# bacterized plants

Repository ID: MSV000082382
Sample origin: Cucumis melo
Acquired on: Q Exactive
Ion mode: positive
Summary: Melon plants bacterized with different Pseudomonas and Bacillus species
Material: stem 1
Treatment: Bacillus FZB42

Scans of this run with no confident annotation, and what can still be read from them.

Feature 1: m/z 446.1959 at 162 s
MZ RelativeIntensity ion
76.0218 8 C2H6NS+
79.0543 6 C6H7+
85.0108 6 C4H5S+
93.0698 14 C7H9+
95.0858 11 C7H11+
116.0166 9 C4H6NOS+
121.1013 11 C9H13+
127.0577 19 C7H11S+
130.0499 8 C5H8NO3+
144.0114 7 C5H6NO2S+
162.0223 21 C5H8NO3S+
179.0490 13
196.1154 14 C11H18NS+
196.1336 12 C11H18NO2+
214.1259 17 C11H20NOS+
299.1422 100 C14H23N2O3S+
371.1636 7 C17H27N2O5S+
446.2000 6 C19H32N3O7S+ (precursor)
Annotation?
Tentative composition C19H32N3O7S+. Confidence 0.59.

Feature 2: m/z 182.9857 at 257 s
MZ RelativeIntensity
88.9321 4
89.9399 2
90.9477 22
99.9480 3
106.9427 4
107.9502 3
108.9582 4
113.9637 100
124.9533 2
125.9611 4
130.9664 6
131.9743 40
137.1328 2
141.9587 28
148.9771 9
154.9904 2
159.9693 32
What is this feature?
Reads as iron adduct ion (FeC5H7N2O2+). Confidence 0.91.

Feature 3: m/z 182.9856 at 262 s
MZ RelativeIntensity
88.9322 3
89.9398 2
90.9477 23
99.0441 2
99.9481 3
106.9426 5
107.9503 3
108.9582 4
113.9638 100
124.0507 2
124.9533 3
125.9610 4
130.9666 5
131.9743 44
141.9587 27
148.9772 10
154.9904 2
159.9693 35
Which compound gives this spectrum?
Likely inorganic or metal-containing ion. Confidence 0.80.

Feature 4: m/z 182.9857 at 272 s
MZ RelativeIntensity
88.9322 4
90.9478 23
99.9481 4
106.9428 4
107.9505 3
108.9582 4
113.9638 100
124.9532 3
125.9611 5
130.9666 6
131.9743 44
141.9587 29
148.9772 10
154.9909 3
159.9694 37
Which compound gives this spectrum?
Reads as iron adduct ion (FeC5H7N2O2+). Confidence 0.91.

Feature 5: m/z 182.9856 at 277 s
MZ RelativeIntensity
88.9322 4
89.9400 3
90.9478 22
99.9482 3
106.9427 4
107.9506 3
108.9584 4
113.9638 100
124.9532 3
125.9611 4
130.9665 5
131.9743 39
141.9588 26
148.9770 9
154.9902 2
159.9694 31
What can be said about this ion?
Likely inorganic or metal-containing ion. Confidence 0.80.

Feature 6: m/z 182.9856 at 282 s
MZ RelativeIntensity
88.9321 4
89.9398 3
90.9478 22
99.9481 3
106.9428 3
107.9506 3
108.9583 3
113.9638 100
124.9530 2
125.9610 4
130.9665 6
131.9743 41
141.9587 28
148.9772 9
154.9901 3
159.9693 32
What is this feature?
Likely inorganic or metal-containing ion. Confidence 0.80.

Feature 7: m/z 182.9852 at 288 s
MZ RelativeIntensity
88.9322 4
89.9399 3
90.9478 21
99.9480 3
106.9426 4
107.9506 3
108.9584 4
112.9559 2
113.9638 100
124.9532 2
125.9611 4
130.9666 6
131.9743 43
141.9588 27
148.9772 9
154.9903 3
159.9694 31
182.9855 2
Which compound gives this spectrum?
Likely inorganic or metal-containing ion. Confidence 0.80.

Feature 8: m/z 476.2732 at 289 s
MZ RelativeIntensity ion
79.0545 4 C6H7+
81.0701 9 C6H9+
91.0543 4 C7H7+
93.0700 5 C7H9+
95.0858 10 C7H11+
107.0857 8 C8H11+
109.1012 4
119.0856 100 C9H11+
121.1011 4 C9H13+
135.0805 21 C9H11O+
135.1171 3
281.1372 3
335.2578 59
415.2100 5
Annotation?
Tentative composition C21H44NNaO7P+. Another ion of the same compound would help confirm this. Confidence 0.67.
